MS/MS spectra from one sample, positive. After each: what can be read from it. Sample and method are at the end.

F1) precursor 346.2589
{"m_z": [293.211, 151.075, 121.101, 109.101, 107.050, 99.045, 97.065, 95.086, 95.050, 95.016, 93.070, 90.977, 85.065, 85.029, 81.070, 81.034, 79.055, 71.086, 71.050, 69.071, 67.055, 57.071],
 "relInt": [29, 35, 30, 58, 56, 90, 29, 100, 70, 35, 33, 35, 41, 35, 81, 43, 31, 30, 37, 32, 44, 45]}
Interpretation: C18H36NO5+; most likely C18H32O5 as [M+NH4]+. No structure assigned. RT 4.7 min.
Peaks:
  m/z 151.075 C9H11O2+
  m/z 121.101 C9H13+
  m/z 109.101 C8H13+
  m/z 107.050 C7H7O+
  m/z 99.045 C5H7O2+
  m/z 97.065 C6H9O+
  m/z 95.086 C7H11+
  m/z 95.050 C6H7O+
  m/z 93.070 C7H9+
  m/z 85.065 C5H9O+
  m/z 85.029 C4H5O2+
  m/z 81.070 C6H9+
  m/z 81.034 C5H5O+
  m/z 79.055 C6H7+
  m/z 71.086 C5H11+
  m/z 71.050 C4H7O+
  m/z 69.071 C5H9+
  m/z 67.055 C5H7+
  m/z 57.071 C4H9+

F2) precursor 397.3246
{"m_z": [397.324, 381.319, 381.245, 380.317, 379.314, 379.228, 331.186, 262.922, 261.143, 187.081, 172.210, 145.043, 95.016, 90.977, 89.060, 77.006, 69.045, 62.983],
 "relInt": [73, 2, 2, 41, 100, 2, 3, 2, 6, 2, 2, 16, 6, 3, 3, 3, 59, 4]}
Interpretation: Losses from the precursor: H2O to 379.314. Small ions: 69.045 C3H5N2+. RT 4.5 min.

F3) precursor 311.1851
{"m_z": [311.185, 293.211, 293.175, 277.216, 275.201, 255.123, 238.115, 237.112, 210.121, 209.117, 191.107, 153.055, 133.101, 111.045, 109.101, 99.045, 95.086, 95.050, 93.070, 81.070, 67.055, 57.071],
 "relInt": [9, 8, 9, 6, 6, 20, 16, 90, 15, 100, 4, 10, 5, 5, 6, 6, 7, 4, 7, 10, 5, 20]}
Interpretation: C17H27O5+; most likely C17H26O5 as [M+H]+. No structure assigned. RT 4.5 min.
Peaks:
  m/z 311.185 precursor
  m/z 255.123 C13H19O5+
  m/z 237.112 C13H17O4+
  m/z 209.117 C12H17O3+
  m/z 191.107 C12H15O2+
  m/z 153.055 C8H9O3+
  m/z 133.101 C10H13+
  m/z 111.045 C6H7O2+
  m/z 109.101 C8H13+
  m/z 99.045 C5H7O2+
  m/z 95.086 C7H11+
  m/z 95.050 C6H7O+
  m/z 93.070 C7H9+
  m/z 81.070 C6H9+
  m/z 67.055 C5H7+
  m/z 57.071 C4H9+

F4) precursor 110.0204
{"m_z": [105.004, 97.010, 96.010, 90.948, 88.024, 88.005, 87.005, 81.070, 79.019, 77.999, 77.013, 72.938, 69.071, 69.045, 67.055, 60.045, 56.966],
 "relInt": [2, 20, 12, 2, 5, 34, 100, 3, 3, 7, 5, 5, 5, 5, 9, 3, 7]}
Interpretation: Probably not a sample metabolite as such: magnesium adduct ion, MgC2H4N3O+. A better scan would help confirm this. RT 4.7 min.

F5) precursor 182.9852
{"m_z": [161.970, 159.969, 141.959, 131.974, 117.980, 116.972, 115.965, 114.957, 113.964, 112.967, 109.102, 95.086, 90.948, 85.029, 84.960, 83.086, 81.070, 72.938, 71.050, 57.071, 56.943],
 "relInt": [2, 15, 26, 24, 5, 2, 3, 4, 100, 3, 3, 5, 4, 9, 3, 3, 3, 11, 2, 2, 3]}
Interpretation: Likely inorganic or metal-containing ion. RT 4.6 min.

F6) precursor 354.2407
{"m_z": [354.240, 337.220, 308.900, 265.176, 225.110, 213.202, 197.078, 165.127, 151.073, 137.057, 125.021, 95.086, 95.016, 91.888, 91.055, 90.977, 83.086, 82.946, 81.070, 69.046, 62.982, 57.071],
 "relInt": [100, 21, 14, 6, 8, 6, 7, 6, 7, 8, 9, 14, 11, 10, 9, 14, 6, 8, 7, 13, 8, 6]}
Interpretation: Best ion formula, uncertain: C18H37KNO3+. Another ion of the same compound would help confirm this. RT 4.6 min.

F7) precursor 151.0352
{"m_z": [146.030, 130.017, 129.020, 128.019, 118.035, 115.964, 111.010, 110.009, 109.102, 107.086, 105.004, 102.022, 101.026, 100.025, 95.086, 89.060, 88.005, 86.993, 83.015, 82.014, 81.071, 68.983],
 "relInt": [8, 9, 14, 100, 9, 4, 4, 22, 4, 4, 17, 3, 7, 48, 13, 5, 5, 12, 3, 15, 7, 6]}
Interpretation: Probably not a sample metabolite as such: magnesium adduct ion, MgC5H7N2O2+. RT 4.8 min.

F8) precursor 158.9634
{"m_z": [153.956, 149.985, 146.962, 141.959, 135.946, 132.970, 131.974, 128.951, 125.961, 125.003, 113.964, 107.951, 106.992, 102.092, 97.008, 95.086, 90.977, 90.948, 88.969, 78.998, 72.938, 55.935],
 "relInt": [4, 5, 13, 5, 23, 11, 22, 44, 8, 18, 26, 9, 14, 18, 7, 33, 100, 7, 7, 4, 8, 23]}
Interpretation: Likely inorganic or metal-containing ion. RT 4.7 min.

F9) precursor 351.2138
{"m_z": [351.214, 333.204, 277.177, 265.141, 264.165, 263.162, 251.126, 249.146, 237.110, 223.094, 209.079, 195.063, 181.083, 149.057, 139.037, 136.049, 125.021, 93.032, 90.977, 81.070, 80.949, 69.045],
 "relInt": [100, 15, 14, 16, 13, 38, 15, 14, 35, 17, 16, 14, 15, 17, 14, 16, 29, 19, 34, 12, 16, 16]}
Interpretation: C18H32NaO5+; most likely C18H32O5 as [M+Na]+. No structure assigned. Another ion of the same compound would help confirm this. RT 4.6 min.
Peaks:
  m/z 351.214 precursor
  m/z 251.126 C12H20NaO4+
  m/z 237.110 C11H18NaO4+
  m/z 223.094 C10H16NaO4+
  m/z 209.079 C9H14NaO4+
  m/z 195.063 C8H12NaO4+
  m/z 181.083 C8H14NaO3+
  m/z 149.057 C7H10NaO2+
  m/z 139.037 C5H8NaO3+
  m/z 125.021 C4H6NaO3+
  m/z 93.032 C4H6NaO+
  m/z 81.070 C6H9+

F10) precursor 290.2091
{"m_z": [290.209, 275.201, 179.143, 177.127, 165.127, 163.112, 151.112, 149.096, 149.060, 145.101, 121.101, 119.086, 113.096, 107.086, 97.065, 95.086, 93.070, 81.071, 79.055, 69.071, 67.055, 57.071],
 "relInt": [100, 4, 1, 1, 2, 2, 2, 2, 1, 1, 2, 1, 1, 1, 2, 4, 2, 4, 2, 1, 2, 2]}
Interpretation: Ion formula C16H29NNaO2+; adduct and structure open. Another ion of the same compound would help confirm this. RT 4.7 min.
Peaks:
  m/z 290.209 precursor
  m/z 179.143 C12H19O+
  m/z 177.127 C12H17O+
  m/z 165.127 C11H17O+
  m/z 163.112 C11H15O+
  m/z 151.112 C10H15O+
  m/z 149.096 C10H13O+
  m/z 145.101 C11H13+
  m/z 121.101 C9H13+
  m/z 119.086 C9H11+
  m/z 113.096 C7H13O+
  m/z 107.086 C8H11+
  m/z 97.065 C6H9O+
  m/z 95.086 C7H11+
  m/z 93.070 C7H9+
  m/z 81.071 C6H9+
  m/z 79.055 C6H7+
  m/z 69.071 C5H9+
  m/z 67.055 C5H7+
  m/z 57.071 C4H9+

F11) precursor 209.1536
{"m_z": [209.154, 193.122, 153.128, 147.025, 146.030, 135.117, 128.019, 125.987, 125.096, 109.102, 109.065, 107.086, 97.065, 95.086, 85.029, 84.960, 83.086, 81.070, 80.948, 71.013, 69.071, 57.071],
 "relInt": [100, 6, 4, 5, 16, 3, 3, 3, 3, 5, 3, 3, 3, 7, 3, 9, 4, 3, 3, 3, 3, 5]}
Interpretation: Ion formula C13H21O2+; adduct and structure open. RT 4.6 min.
Chance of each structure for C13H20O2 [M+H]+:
  CC(=O)C=CC12OC1(C)CCCC2(C)C, p=24%
  (5alpha,8beta,9beta)-5,9-Epoxy-3,6-megastigmadien-8-ol, CC1OC2(C)C=CCC(C)(C)C2=CC1O, p=9%
  CC(=O)C=CC12OC(CC1C)CC2(C)C, p=4%
  other, p=63%
Peaks:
  m/z 209.154 precursor
  m/z 193.122 C12H17O2+
  m/z 153.128 C10H17O+
  m/z 135.117 C10H15+
  m/z 125.096 C8H13O+
  m/z 109.102 C8H13+
  m/z 109.065 C7H9O+
  m/z 107.086 C8H11+
  m/z 97.065 C6H9O+
  m/z 95.086 C7H11+
  m/z 85.029 C4H5O2+
  m/z 83.086 C6H11+
  m/z 81.070 C6H9+
  m/z 71.013 C3H3O2+
  m/z 69.071 C5H9+
  m/z 57.071 C4H9+

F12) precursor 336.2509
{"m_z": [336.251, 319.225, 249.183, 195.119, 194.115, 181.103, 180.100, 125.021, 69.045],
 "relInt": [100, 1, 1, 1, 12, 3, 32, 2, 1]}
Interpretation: Best ion formula, uncertain: C18H35NNaO3+. A better scan would help confirm this. RT 4.7 min.
Chance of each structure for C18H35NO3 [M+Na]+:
  N-palmitoylglycine, CCCCCCCCCCCCCCCC(=O)NCC(=O)O, p=33%
  9-(nonanoylamino)nonanoic Acid, CCCCCCCCC(=O)NCCCCCCCCC(=O)O, p=4%
  other, p=63%
Peaks:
  m/z 336.251 precursor
  m/z 194.115 C9H17NNaO2+
  m/z 180.100 C8H15NNaO2+
  m/z 125.021 C4H6NaO3+

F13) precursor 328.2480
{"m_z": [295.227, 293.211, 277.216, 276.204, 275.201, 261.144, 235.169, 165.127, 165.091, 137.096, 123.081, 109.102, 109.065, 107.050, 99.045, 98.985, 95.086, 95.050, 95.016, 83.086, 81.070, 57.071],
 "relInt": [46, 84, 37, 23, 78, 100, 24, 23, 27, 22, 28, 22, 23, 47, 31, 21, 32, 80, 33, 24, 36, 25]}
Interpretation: C18H34NO4+; most likely C18H30O4 as [M+NH4]+. No structure assigned. RT 4.7 min.
Peaks:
  m/z 275.201 C18H27O2+
  m/z 235.169 C15H23O2+
  m/z 165.127 C11H17O+
  m/z 165.091 C10H13O2+
  m/z 137.096 C9H13O+
  m/z 123.081 C8H11O+
  m/z 109.102 C8H13+
  m/z 109.065 C7H9O+
  m/z 107.050 C7H7O+
  m/z 99.045 C5H7O2+
  m/z 95.086 C7H11+
  m/z 95.050 C6H7O+
  m/z 83.086 C6H11+
  m/z 81.070 C6H9+
  m/z 57.071 C4H9+

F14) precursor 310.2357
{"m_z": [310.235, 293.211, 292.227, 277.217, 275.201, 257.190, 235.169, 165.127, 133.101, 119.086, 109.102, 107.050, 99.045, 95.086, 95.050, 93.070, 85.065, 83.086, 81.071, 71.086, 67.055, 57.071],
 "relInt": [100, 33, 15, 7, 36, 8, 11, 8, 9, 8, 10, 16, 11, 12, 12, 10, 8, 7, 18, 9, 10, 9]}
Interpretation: Best ion formula, uncertain: C16H33NNaO3+. Another ion of the same compound would help confirm this. RT 4.8 min.
Peaks:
  m/z 310.235 precursor
  m/z 165.127 C11H17O+
  m/z 133.101 C10H13+
  m/z 119.086 C9H11+
  m/z 109.102 C8H13+
  m/z 107.050 C7H7O+
  m/z 99.045 C5H7O2+
  m/z 95.086 C7H11+
  m/z 95.050 C6H7O+
  m/z 93.070 C7H9+
  m/z 85.065 C5H9O+
  m/z 83.086 C6H11+
  m/z 81.071 C6H9+
  m/z 71.086 C5H11+
  m/z 67.055 C5H7+
  m/z 57.071 C4H9+

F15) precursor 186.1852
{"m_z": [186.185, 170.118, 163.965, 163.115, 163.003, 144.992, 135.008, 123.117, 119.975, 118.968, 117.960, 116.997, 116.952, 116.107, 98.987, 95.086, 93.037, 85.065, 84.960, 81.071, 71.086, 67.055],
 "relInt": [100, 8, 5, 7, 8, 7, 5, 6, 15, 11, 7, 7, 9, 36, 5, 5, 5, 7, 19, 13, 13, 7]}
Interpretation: C11H24NO+; most likely C11H23NO as [M+H]+. No structure assigned. RT 4.7 min.

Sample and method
MS platform: Q Exactive
Study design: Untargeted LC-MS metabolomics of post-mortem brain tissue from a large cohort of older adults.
Sample metadata: run type: blank
Project: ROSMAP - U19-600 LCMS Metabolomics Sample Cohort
